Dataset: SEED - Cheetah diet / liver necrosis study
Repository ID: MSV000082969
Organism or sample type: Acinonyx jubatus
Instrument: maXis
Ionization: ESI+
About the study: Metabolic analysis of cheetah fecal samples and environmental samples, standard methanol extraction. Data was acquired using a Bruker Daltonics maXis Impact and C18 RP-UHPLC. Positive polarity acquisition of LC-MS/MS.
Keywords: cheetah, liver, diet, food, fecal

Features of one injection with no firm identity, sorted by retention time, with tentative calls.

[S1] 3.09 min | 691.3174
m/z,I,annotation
688.3667,7.0,
545.2529,6.9,
528.2563,9.8,
527.2487,16.8,
405.2132,8.3,
396.1556,7.0,C21H22N3O5+
371.1956,6.5,C21H27N2O4+
363.1518,6.8,C13H23N4O8+
327.1349,5.7,C18H19N2O4+
323.1584,6.8,C16H23N2O5+
310.1272,20.7,
309.1229,100.0,C18H17N2O3+
292.0968,17.1,C18H14NO3+
283.1438,35.5,C17H19N2O2+
264.1041,12.2,
249.0864,10.6,C12H13N2O4+
242.1508,12.6,C11H20N3O3+
230.1144,6.0,C9H16N3O4+
225.1223,8.8,C11H17N2O3+
222.0781,13.6,C14H10N2O+•
221.0902,5.6,
219.1327,29.6,
217.0995,8.2,
212.1050,6.9,
205.0988,13.7,
176.0929,6.5,
175.0856,35.9,C10H11N2O+
173.0912,6.8,C7H13N2O3+
171.0801,5.7,C12H11O+
162.0545,10.9,C9H8NO2+
155.0806,6.3,C7H11N2O2+
136.0751,12.9,C8H10NO+
132.1026,14.2,C6H14NO2+
120.0794,29.4,
86.0960,11.9,C5H12N+
72.0784,6.2,
Interpretation: Ion formula probably C33H47N4O12+. A better scan would help confirm this. Confidence 0.66.

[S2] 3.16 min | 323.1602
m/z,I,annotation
231.0989,2.1,
215.1103,3.3,
182.0818,11.1,C9H12NO3+ (loss of C7H11NO2)
165.0731,6.4,
164.0708,100.0,C9H10NO2+ (loss of C7H13NO3)
147.1154,3.5,
138.0925,2.2,
137.0778,2.8,
136.0753,44.6,C8H10NO+ (loss of C8H13NO4)
126.0224,2.3,
124.0759,21.9,C7H10NO+ (loss of C9H13NO4)
121.1003,3.6,
96.0823,2.2,
86.0940,3.4,
81.0681,2.9,
Interpretation: Ion formula probably C16H23N2O5+. Confidence 0.51.

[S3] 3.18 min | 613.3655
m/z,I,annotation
613.3655,100.0,C27H49N8O8+ precursor
595.3419,2.1,
569.3439,4.3,
458.2545,2.3,
393.2540,3.6,
372.2251,2.6,C16H30N5O5+
327.1764,2.6,
326.1722,12.4,
288.2039,2.7,C12H26N5O3+
288.0623,2.4,
287.0561,7.5,
272.1776,2.3,
271.1769,11.9,C12H23N4O3+
243.1384,2.3,C16H19O2+
215.1394,7.9,C10H19N2O3+
201.1222,3.0,
197.1308,4.2,
188.1461,3.4,
187.1433,9.5,C9H19N2O2+
187.1043,2.2,
183.1492,3.2,C10H19N2O+
175.1192,23.8,C6H15N4O2+
173.0926,5.0,C7H13N2O3+
171.0780,2.2,
169.1324,2.6,
158.0901,5.8,
155.0834,2.5,
143.0818,3.0,C6H11N2O2+
136.0741,2.7,C6H8N4+•
127.0898,2.2,
120.0802,2.4,C8H10N+
116.0682,3.4,
112.0843,6.1,
86.0970,8.9,C5H12N+
74.0617,3.4,
70.0630,5.1,
Interpretation: C27H49N8O8+; most likely C27H48N8O8 as [M+H]+. No structure assigned. Likely class: Polypeptides. Confidence 0.89.

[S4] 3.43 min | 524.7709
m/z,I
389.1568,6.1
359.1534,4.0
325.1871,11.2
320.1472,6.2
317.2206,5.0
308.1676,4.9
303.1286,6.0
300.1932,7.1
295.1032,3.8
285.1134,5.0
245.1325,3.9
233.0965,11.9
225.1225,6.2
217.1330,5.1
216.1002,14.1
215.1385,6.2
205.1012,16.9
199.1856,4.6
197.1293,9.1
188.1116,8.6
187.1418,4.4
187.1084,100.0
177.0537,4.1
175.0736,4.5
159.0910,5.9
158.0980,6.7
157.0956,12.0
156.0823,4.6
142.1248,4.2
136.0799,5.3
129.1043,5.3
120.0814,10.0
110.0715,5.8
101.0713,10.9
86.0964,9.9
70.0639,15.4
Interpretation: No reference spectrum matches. No confident formula. By mass alone: 159.0910 C10H11N2+, 120.0814 C8H10N+, 101.0713 C4H9N2O+, 86.0964 C5H12N+.

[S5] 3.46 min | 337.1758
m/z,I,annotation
183.0878,2.9,
182.0818,15.3,C9H12NO3+ (loss of C8H13NO2)
181.0567,2.6,
165.0741,14.7,
164.0709,100.0,C9H10NO2+ (loss of C8H15NO3)
137.0780,2.5,
136.0754,35.2,C8H10NO+
135.1166,2.1,
124.0740,10.7,
Interpretation: Ion formula probably C17H25N2O5+. Confidence 0.54.

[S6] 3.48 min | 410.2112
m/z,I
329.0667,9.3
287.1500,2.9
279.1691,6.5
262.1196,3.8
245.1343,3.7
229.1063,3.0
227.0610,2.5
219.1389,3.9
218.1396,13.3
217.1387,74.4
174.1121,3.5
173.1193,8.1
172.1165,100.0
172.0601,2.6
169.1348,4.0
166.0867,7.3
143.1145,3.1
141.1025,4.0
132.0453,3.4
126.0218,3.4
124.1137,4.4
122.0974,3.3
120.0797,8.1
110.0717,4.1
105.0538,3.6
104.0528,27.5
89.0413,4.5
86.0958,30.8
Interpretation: Composition C20H32N3O4S+; not identified further.

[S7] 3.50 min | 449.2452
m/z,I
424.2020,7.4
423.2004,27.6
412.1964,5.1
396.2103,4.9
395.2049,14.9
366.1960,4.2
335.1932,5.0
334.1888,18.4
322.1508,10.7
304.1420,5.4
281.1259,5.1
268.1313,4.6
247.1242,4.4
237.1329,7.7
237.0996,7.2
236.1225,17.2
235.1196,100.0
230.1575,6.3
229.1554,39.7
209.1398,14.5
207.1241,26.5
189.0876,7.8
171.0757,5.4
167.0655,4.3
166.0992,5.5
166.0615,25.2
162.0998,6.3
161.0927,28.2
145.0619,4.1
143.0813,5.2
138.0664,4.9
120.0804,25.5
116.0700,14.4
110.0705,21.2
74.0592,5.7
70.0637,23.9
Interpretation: Reads as magnesium adduct ion (MgC17H37N4O8+). Confidence 0.81.

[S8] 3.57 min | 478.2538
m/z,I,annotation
463.2512,3.8,
357.2483,20.2,
356.2433,100.0,C19H34NO5+ (loss of C3H3N2NaO2)
355.2607,14.2,C19H35N2O4+ (loss of C3H2NNaO3)
320.1538,8.7,
315.1807,6.0,C16H27O6+ (loss of C6H10N3NaO)
308.1138,3.1,
302.1423,17.5,
297.1691,9.1,C16H25O5+ (loss of C6H12N3NaO2)
274.1500,5.6,
270.1820,4.1,
269.1740,11.5,C15H25O4+
256.1873,5.9,C12H27NNaO3+
231.1595,24.4,C12H23O4+
213.1485,12.4,C12H21O3+
212.1651,4.5,C12H22NO2+
212.0983,4.1,
207.1097,2.8,
195.0852,3.5,
167.1429,18.9,C11H19O+
166.1601,3.3,
166.0896,4.3,
162.1125,4.3,C7H16NO3+
149.1320,25.5,C11H17+
144.1006,15.4,
136.0779,5.1,
133.0964,3.9,
131.0819,3.2,
126.0215,42.8,
121.1022,2.9,
120.0804,5.0,C8H10N+
110.0691,3.7,
107.0843,2.9,
86.0952,3.7,
85.0274,30.6,
83.0843,3.2,
Interpretation: Ion formula probably C22H37N3NaO7+. Another ion of the same compound would help confirm this. Confidence 0.66.

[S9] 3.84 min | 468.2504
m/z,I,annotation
468.2487,7.0,C26H34N3O5+ precursor
423.3040,2.1,
422.2998,3.5,
346.1878,2.2,
345.1769,20.1,
344.1732,100.0,C19H24N2O4+•
343.1662,18.3,C19H23N2O4+ (loss of C7H11NO)
337.2638,2.2,
331.0335,2.4,
311.0200,2.0,
285.1617,17.7,
281.1298,2.5,
271.1422,4.5,
255.0665,2.4,
248.0943,7.5,
225.1357,3.7,
205.1559,3.4,
187.1467,2.1,
180.1037,4.9,
173.0954,2.4,
166.0896,2.8,
159.0913,2.1,
156.0804,5.1,C11H10N+
150.0529,2.8,
126.0218,7.2,
120.0804,4.3,C8H10N+
110.0705,4.9,C5H8N3+
Interpretation: Ion formula probably C26H34N3O5+. Possibly formed in the source. Confidence 0.89.

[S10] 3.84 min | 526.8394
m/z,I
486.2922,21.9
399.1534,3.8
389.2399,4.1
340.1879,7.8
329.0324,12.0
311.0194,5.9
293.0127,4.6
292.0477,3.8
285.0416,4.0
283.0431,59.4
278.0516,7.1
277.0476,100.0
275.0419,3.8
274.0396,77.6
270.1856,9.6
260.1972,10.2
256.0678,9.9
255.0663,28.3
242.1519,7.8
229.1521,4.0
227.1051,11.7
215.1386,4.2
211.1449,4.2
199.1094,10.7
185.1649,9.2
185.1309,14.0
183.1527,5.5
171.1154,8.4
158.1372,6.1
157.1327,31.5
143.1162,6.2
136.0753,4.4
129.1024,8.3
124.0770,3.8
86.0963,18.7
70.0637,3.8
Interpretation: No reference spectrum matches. No confident formula. By mass alone: 129.1024 C6H13N2O+, 86.0963 C5H12N+.

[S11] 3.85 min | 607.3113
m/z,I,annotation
607.3046,12.4,
605.3009,4.8,
589.3018,4.2,C33H41N4O6+ (loss of H2O)
485.1549,4.2,
483.2363,10.6,
482.2244,36.5,
467.2281,4.1,
466.2326,11.0,C26H32N3O5+ (loss of C7H11NO2)
465.2263,15.8,C28H33O6+ (loss of C5H10N4O)
464.2164,15.4,C26H30N3O5+ (loss of C7H13NO2)
421.2372,6.2,C27H33O4+ (loss of C6H10N4O3)
360.1649,26.9,
359.1596,100.0,C19H23N2O5+
358.1517,32.1,C19H22N2O5+•
357.1529,4.0,
354.9909,12.0,
351.2117,5.5,
351.1583,4.9,C22H23O4+
344.1725,6.7,
343.1624,13.8,
331.1690,8.2,C23H23O2+
330.9932,6.0,
330.1580,4.8,
325.1148,13.1,C13H17N4O6+
312.9672,4.0,
310.9989,5.4,
303.1728,3.9,
299.1368,5.4,
283.0453,4.9,C13H7N4O4+
277.0439,4.0,
256.0715,5.6,C13H10N3O3+
255.0642,34.5,C15H11O4+
215.1383,4.5,C10H19N2O3+
180.0992,6.5,
120.0811,3.7,
86.0971,12.3,C5H12N+
Interpretation: C33H43N4O7+; most likely C33H42N4O7 as [M+H]+. No structure assigned. Likely class: Tetrapyrroles and derivatives. Confidence 0.88.

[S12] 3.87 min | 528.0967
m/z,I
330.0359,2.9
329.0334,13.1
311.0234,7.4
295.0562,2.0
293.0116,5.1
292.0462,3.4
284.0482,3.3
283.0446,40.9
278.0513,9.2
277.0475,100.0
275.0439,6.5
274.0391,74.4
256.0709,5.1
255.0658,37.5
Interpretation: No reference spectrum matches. Tentative formulas, best first: C25H22NO10S+ (96% of fragment height).

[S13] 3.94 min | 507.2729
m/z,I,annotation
507.2762,100.0,C23H43N2O8S+ precursor
409.1850,4.8,
383.2606,22.4,
382.2600,98.6,
381.2747,17.8,C21H37N2O4+ (loss of C2H6O4S)
378.1631,6.1,
353.1556,4.8,
333.1561,5.8,C15H25O8+ (loss of C8H18N2S)
328.1549,7.0,
323.1909,6.0,
305.1734,5.0,
243.0874,5.6,C11H15O6+
221.1545,48.4,C14H21O2+
213.1209,14.8,
203.1423,39.2,C14H19O+
201.1243,11.3,C9H17N2O3+
186.1349,5.0,
185.1334,10.1,C14H17+
175.1515,9.9,C10H23S+
170.1747,5.0,
162.1116,9.9,C7H16NO3+
161.1339,9.2,
145.1016,6.5,C11H13+
144.1032,20.7,
137.0945,12.1,
135.1167,4.9,C10H15+
133.1030,6.8,
129.0758,7.5,
126.0223,39.2,C2H8NO3S+
123.0839,4.7,
120.0797,6.4,
119.0845,5.2,C9H11+
110.0706,5.5,
107.0842,6.6,
97.0651,5.3,C6H9O+
85.0282,28.1,C4H5O2+
Interpretation: Ion formula probably C23H43N2O8S+. A better scan would help confirm this. Confidence 0.73.

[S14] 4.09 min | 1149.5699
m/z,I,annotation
629.2547,4.9,
592.3248,7.3,
591.3169,16.8,
571.4055,3.9,
458.3687,6.7,
457.3695,24.4,C30H49O3+
440.3629,13.9,
439.3574,42.1,C30H47O2+
422.3509,7.5,
421.3468,30.9,C30H45O+
405.3569,4.9,C23H49O5+
403.3435,4.8,C23H47O5+
399.3282,4.2,
381.3190,4.0,
337.1096,5.5,
215.1783,5.6,C16H23+
206.0685,6.8,
205.0713,100.0,C8H13O6+
187.0592,18.2,C8H11O5+
177.0438,4.4,
173.1376,4.7,
169.0521,9.1,
163.0607,10.7,C6H11O5+
145.0484,36.7,
141.0175,25.2,C6H5O4+
127.0390,17.6,C6H7O3+
116.0724,4.0,
109.0277,7.8,C6H5O2+
99.0449,5.3,C5H7O2+
Interpretation: C55H89O25+; most likely C55H88O25 as [M+H]+. No structure assigned. Confidence 0.84.
Ranked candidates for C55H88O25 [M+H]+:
CC(=O)OCC1OC(OC2C(O)COC(OC3C(O)C(C)(C)CC4C5=CCC6C7(C)CCC(OC8OC(C(=O)O)C(O)C(O)C8OC8OC(CO)C(O)C(O)C8O)C(C)(CO)C7CCC6(C)C5(C)CCC43C)C2O)C(O)C(O)C1O (in silico) 11%
not listed 89%

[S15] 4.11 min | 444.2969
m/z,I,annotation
444.2963,100.0,C23H42NO7+ precursor
427.2955,4.6,
426.2856,11.8,C23H40NO6+ (loss of H2O)
367.2112,12.0,C20H31O6+ (loss of C3H11NO)
349.2048,7.3,
254.1102,6.1,
253.1069,33.3,
241.1130,4.5,
237.1866,8.1,
224.1714,5.4,
223.1690,28.5,C14H23O2+
219.1736,8.8,C15H23O+
205.1596,8.7,C14H21O+
197.0794,4.6,
177.1664,6.4,
169.1236,4.3,
155.1069,18.0,C9H15O2+
151.0764,10.6,
149.0959,4.7,C10H13O+
144.1015,6.1,C7H14NO2+
141.1266,7.5,C9H17O+
137.0974,4.1,
136.0772,3.5,
127.1111,3.6,C8H15O+
121.1012,7.6,C9H13+
117.0688,5.0,
111.0785,3.7,
109.1015,6.6,C8H13+
109.0657,8.2,C7H9O+
107.0854,6.4,C8H11+
99.0803,18.1,C6H11O+
95.0838,6.1,
93.0698,6.1,C7H9+
85.0275,5.2,C4H5O2+
79.0531,4.7,
71.0807,4.0,
Interpretation: Ion formula probably C23H42NO7+. Confidence 0.59.

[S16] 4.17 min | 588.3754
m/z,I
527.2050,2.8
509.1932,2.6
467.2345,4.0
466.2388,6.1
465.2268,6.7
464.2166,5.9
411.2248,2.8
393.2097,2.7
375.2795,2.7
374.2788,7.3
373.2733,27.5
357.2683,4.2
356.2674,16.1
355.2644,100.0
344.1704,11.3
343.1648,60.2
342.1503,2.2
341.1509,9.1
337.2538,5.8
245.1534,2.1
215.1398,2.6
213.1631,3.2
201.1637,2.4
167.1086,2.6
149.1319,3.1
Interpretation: Composition C30H54NO10+; not identified further. Another ion of the same compound would help confirm this. Much of the strong signal is not assigned to this ion.
